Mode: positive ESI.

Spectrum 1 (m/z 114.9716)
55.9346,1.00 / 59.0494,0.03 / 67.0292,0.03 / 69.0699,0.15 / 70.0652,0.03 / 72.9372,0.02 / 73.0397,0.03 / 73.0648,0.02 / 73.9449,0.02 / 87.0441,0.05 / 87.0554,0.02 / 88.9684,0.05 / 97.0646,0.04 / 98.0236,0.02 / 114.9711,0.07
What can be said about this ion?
Reads as iron adduct ion (FeC2H5NO+). RT 102 s.

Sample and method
Acquired on: Q Exactive
Study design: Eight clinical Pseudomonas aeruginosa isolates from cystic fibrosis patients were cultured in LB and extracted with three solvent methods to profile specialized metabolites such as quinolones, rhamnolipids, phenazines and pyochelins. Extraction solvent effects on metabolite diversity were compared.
Run type: blank
Study: P aeruginosa specialized metabolome
Keywords: cystic fibrosis, pseudomonas
Accession: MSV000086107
